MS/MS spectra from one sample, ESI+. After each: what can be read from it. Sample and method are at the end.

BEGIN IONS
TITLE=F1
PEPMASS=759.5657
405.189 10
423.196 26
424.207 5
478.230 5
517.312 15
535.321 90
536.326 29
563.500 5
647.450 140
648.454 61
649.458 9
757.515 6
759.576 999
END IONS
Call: Tentatively the lipid PE 34:1 (C39H76NO8P, [M+CH3CN+H]+). Another ion of the same compound would help confirm this. (p = 0.54). Retention 9.5 min.

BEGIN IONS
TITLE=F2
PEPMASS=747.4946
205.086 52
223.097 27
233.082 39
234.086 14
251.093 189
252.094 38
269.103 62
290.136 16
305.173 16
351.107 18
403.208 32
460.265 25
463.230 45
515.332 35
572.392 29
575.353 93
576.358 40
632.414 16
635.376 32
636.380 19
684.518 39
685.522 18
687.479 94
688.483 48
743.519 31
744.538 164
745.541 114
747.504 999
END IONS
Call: Tentative composition C41H72NaO10+. (p = 0.63). Retention 6.7 min.
Peak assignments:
205.086: C12H13O3+
223.097: C12H15O4+
233.082: C13H13O4+
251.093: C13H15O5+
463.230: C23H36NaO8+
515.332: C29H48NaO6+
575.353: C31H52NaO8+
635.376: C33H56NaO10+
687.479: C39H68NaO8+
747.504: C41H72NaO10+ precursor

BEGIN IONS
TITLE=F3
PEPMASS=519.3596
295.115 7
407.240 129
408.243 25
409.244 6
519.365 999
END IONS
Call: Likely formula C29H52O6 ([M+Na]+, ion C29H52NaO6+). (p = 0.82). Retention 6.3 min.
Peak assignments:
295.115: C13H20NaO6+
407.240: C21H36NaO6+
519.365: C29H52NaO6+ precursor

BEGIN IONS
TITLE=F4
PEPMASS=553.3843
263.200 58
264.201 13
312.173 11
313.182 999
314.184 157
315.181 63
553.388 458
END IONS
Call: Likely formula C30H58O5S ([M+Na]+, ion C30H58NaO5S+). (p = 0.71). Retention 6.6 min.
Chance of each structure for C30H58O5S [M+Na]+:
Didodecyl 3,3'-sulphinylbispropionate, CCCCCCCCCCCCOC(=O)CC[S+]([O-])CCC(=O)OCCCCCCCCCCCC, p=0.37
none of these, p=0.63

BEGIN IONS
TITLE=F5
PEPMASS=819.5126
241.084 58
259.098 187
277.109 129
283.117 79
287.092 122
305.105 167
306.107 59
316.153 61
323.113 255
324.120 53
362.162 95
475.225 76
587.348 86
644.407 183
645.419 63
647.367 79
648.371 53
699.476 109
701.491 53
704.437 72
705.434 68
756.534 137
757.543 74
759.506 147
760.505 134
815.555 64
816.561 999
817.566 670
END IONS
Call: Tentative composition C44H76NaO12+. This scan alone may not settle the call. Retention 6.5 min.

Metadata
Sample origin: Pseudomonas
Instrument: micrOTOF-Q II
Preparation in this study: Isolates cultured and extracted; LC-MS/MS on a Bruker micrOTOF-Q II.
Study design: A collection of 262 Pseudomonas isolates was cultured and extracted for LC-MS/MS to survey specialized metabolites. The runs are individual isolates without a defined comparison design.
Method: micrOTOF-Q II LC-MS/MS
Project: 262 Pseudomonas Collection
